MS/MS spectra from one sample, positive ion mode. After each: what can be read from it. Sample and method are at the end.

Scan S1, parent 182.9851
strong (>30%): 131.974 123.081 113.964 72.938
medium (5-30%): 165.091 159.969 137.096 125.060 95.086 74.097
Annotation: Likely inorganic or metal-containing ion. This scan alone may not settle the call. tR 1.7 min.

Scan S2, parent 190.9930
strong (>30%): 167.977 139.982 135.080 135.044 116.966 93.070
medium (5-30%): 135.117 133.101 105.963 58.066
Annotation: Likely inorganic or metal-containing ion. tR 1.7 min.

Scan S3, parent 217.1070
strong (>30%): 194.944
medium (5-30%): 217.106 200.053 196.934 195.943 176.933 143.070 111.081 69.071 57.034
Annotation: The ion is C10H17O5+. This scan alone may not settle the call. Much of the strong signal is not assigned to this ion. tR 1.7 min.

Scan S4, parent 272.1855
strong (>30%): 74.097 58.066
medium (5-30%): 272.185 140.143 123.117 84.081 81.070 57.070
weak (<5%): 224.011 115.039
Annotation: C14H26NO4+; most likely C14H25NO4 as [M+H]+. No structure assigned. tR 1.7 min.
Chance of each structure for C14H25NO4 [M+H]+: 0.41 CC1(C)CC(OC(=O)CCCC(=O)O)CC(C)(C)N1 | 0.19 COC(=O)CCC(=O)OC1CC(C)(C)NC(C)(C)C1 | 0.04 CC(CC(=O)OC1CC(C)(C)NC(C)(C)C1)C(=O)O | 0.36 other
Assigned peaks: 57.070: C4H9+ | 58.066: C3H8N+ | 74.097: C4H12N+ (C10H14O4 lost) | 81.070: C6H9+ (C8H17NO4 lost) | 84.081: C5H10N+ (C9H16O4 lost) | 115.039: C5H7O3+ (C9H19NO lost) | 140.143: C9H18N+ (C5H8O4 lost) | 272.185: C14H26NO4+ (precursor)

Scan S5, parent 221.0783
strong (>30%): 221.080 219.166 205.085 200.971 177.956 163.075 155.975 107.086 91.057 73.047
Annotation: The ion is C10H14NaO4+. This ion alone may not settle the call. tR 1.7 min.
Assigned peaks: 107.086: C8H11+ (C2H3NaO4 lost) | 163.075: C10H11O2+ (H3NaO2 lost) | 221.080: C10H14NaO4+ (precursor)

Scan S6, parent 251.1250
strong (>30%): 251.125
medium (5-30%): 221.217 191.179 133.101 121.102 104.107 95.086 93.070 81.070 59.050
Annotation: Ion formula probably C12H20NaO4+. This ion alone may not settle the call. tR 1.8 min.
Assigned peaks: 59.050: C3H7O+ (C9H13NaO3 lost) | 81.070: C6H9+ (C6H11NaO4 lost) | 93.070: C7H9+ (C5H11NaO4 lost) | 95.086: C7H11+ (C5H9NaO4 lost) | 251.125: C12H20NaO4+ (precursor)

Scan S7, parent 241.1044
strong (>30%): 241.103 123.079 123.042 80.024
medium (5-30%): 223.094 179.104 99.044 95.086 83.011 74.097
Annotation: Mass differences fit H2O to 223.094. Fragments with one fitting formula: 99.044 C5H7O2+, 95.086 C7H11+. tR 1.8 min.

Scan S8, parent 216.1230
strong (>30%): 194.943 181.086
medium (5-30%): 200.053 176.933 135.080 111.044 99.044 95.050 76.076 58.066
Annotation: C10H18NO4+; most likely C10H14O4 as [M+NH4]+. No structure assigned. tR 1.8 min.
Assigned peaks: 95.050: C6H7O+ (C4H11NO3 lost) | 99.044: C5H7O2+ (C5H11NO2 lost) | 111.044: C6H7O2+ (C4H11NO2 lost) | 135.080: C9H11O+ (CH7NO3 lost) | 181.086: C10H13O3+ (H2O + NH3 lost)

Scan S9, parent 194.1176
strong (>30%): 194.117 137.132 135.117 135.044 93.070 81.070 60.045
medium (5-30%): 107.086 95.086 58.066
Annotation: Ion formula probably C11H16NO2+. tR 1.9 min.
Assigned peaks: 81.070: C6H9+ (C5H7NO2 lost) | 93.070: C7H9+ (C4H7NO2 lost) | 95.086: C7H11+ (C4H5NO2 lost) | 107.086: C8H11+ (C3H5NO2 lost) | 135.044: C8H7O2+ (C3H9N lost) | 194.117: C11H16NO2+ (precursor)

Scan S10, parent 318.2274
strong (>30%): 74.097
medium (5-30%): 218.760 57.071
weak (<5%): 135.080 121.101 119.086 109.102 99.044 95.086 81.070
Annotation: Ion formula probably C16H32NO5+. tR 1.9 min.
Assigned peaks: 57.071: C4H9+ | 74.097: C4H12N+ | 95.086: C7H11+ | 99.044: C5H7O2+ | 119.086: C9H11+ (C7H21NO5 lost)

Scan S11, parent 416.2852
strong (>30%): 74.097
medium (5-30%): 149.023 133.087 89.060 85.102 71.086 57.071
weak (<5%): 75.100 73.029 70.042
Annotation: Fragments with one fitting formula: 149.023 C8H5O3+, 89.060 C4H9O2+, 85.102 C6H13+, 74.097 C4H12N+, 71.086 C5H11+. tR 1.9 min.

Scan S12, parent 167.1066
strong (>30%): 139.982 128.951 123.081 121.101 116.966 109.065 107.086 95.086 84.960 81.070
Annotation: Mass differences fit C2H4O2 to 107.086. Fragments with one fitting formula: 123.081 C8H11O+, 109.065 C7H9O+, 107.086 C8H11+, 95.086 C7H11+, 81.070 C6H9+. tR 1.9 min.

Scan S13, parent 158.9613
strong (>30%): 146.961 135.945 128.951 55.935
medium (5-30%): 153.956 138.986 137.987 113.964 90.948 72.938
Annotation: Likely inorganic or metal-containing ion. tR 1.9 min.

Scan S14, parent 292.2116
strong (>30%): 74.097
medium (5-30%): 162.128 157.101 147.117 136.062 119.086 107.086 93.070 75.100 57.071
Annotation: Ion formula probably C14H30NO5+. tR 2.0 min.
Assigned peaks: 57.071: C4H9+ | 74.097: C4H12N+ | 93.070: C7H9+ (C7H21NO5 lost) | 107.086: C8H11+ (C6H19NO5 lost) | 119.086: C9H11+ (C5H19NO5 lost) | 162.128: C11H16N+ (C3H14O5 lost)

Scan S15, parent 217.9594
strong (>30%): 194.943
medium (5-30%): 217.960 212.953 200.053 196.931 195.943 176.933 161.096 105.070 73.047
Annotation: Likely inorganic or metal-containing ion. This scan alone may not settle the call. tR 2.0 min.

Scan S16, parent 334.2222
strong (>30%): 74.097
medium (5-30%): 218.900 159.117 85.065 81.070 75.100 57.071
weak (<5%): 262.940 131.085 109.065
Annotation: Ion formula probably C16H32NO6+. tR 2.0 min.
Assigned peaks: 57.071: C4H9+ | 74.097: C4H12N+ | 81.070: C6H9+ | 85.065: C5H9O+ | 109.065: C7H9O+

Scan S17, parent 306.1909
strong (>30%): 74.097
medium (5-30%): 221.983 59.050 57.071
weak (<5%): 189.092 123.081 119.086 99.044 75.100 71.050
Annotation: Ion formula probably C14H28NO6+. tR 2.1 min.
Assigned peaks: 57.071: C4H9+ | 59.050: C3H7O+ | 99.044: C5H7O2+

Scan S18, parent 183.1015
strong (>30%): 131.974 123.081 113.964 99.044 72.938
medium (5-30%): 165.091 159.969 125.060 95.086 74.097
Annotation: C10H15O3+; most likely C10H14O3 as [M+H]+. No structure assigned. Much of the strong signal is not assigned to this ion. tR 2.1 min.

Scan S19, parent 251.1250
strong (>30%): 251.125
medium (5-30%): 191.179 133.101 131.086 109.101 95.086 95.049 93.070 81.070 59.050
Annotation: Ion formula probably C12H20NaO4+. The call may need more than this one scan. tR 2.1 min.
Assigned peaks: 59.050: C3H7O+ (C9H13NaO3 lost) | 81.070: C6H9+ (C6H11NaO4 lost) | 93.070: C7H9+ (C5H11NaO4 lost) | 95.049: C6H7O+ (C6H13NaO3 lost) | 95.086: C7H11+ (C5H9NaO4 lost) | 109.101: C8H13+ (C4H7NaO4 lost) | 251.125: C12H20NaO4+ (precursor)

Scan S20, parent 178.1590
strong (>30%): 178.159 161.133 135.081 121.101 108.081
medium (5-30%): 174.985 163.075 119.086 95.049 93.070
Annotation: C12H20N+; most likely C12H19N as [M+H]+. No structure assigned. tR 2.1 min.

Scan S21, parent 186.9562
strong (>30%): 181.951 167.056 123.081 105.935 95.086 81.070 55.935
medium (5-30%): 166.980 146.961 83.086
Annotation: Likely inorganic or metal-containing ion. This scan alone may not settle the call. tR 2.1 min.

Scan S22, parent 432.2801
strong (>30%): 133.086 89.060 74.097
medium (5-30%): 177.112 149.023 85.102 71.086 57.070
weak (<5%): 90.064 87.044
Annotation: Ion formula probably C18H42NO10+. Likely class: Organooxygen compounds. tR 2.1 min.
Assigned peaks: 57.070: C4H9+ | 71.086: C5H11+ | 85.102: C6H13+ | 87.044: C4H7O2+ | 89.060: C4H9O2+ | 149.023: C8H5O3+ | 177.112: C8H17O4+

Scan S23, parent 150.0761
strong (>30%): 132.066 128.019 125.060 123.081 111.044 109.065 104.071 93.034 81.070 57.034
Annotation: C5H12NO4+; most likely C5H11NO4 as [M+H]+. No structure assigned. Much of the strong signal is not assigned to this ion. tR 2.1 min.

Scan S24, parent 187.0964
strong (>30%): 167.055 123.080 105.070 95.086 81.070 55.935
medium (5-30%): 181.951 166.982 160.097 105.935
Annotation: The ion is C9H15O4+. Much of the strong signal is not assigned to this ion. tR 2.1 min.

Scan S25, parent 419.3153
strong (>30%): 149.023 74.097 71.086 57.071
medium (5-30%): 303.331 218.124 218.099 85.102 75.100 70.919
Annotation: C26H43O4+; most likely C26H42O4 as [M+H]+. No structure assigned. Likely class: Benzene and substituted derivatives. This scan alone may not settle the call. tR 2.2 min.
Chance of each structure for C26H42O4 [M+H]+: 0.30 Diisononyl phthalate, CC(C)CCCCCCOC(=O)c1ccccc1C(=O)OCCCCCCC(C)C | 0.05 Bis(3,5,5-trimethylhexyl) phthalate, CC(CCOC(=O)c1ccccc1C(=O)OCCC(C)CC(C)(C)C)CC(C)(C)C | 0.03 CC(C)CCCCCCCOC(=O)c1ccccc1C(=O)OCCCCCC(C)C | 0.62 other
Assigned peaks: 57.071: C4H9+ | 71.086: C5H11+ | 85.102: C6H13+ | 149.023: C8H5O3+

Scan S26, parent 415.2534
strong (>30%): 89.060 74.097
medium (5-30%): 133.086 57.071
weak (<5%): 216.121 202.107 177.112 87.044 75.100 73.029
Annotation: The ion is C18H39O10+. This ion alone may not settle the call. Much of the strong signal is not assigned to this ion. tR 2.2 min.

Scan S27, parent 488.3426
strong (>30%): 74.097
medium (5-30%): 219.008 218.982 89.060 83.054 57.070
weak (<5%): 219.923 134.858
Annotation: Fragments with one fitting formula: 89.060 C4H9O2+, 57.070 C4H9+. tR 2.2 min.

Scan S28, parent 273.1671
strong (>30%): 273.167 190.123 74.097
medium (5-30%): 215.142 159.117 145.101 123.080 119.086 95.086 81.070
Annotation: The ion is C12H26NaO5+. This ion alone may not settle the call. tR 2.3 min.

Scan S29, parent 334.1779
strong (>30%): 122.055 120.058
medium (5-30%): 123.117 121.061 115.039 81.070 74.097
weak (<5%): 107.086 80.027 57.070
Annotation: C16H29ClNO4+; most likely C16H28ClNO4 as [M+H]+. No structure assigned. This scan alone may not settle the call. tR 2.3 min.
Chance of each structure for C16H28ClNO4 [M+H]+: 0.10 CC1(C)CC(OC(=O)CCCC(=O)O)CC(C)(C)N1CCCl (in silico) | 0.90 other
Assigned peaks: 74.097: C4H12N+ | 81.070: C6H9+ | 115.039: C5H7O3+ | 120.058: C5H11ClN+

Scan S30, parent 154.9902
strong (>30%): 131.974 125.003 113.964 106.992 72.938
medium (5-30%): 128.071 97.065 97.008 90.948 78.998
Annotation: Probably not a sample metabolite as such: iron adduct ion, FeC4H7N2O+. tR 2.3 min.

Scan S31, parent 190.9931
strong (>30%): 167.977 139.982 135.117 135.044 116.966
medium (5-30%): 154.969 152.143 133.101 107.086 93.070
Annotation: Likely inorganic or metal-containing ion. tR 2.4 min.

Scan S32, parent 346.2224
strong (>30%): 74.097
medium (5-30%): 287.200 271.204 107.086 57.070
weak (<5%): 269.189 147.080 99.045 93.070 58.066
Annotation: The ion is C17H32NO6+. This scan alone may not settle the call. tR 2.4 min.
Assigned peaks: 57.070: C4H9+ | 93.070: C7H9+ | 107.086: C8H11+

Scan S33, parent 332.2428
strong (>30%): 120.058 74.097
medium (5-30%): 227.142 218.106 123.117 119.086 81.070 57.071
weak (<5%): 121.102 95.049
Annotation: Ion formula probably C17H34NO5+. tR 2.4 min.
Assigned peaks: 57.071: C4H9+ | 74.097: C4H12N+ | 81.070: C6H9+ | 95.049: C6H7O+ | 119.086: C9H11+ | 120.058: C8H8O+•

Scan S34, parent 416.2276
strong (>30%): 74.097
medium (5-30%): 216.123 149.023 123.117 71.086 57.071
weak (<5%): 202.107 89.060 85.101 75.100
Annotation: C20H34NO8+; most likely C20H33NO8 as [M+H]+. No structure assigned. This scan alone may not settle the call. tR 2.4 min.
Assigned peaks: 57.071: C4H9+ | 71.086: C5H11+ | 74.097: C4H12N+ | 85.101: C6H13+ | 149.023: C8H5O3+ | 216.123: C10H18NO4+

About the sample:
Source given for the study: environmental samples
MS platform: Q Exactive HF
Preparation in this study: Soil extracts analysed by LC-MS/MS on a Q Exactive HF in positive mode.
This injection: material: forest soil; method: positive mode LC-MS/MS, Q Exactive HF; setting: forest
Project: Tuebingen Forest Soil Meta-Metabolome
MassIVE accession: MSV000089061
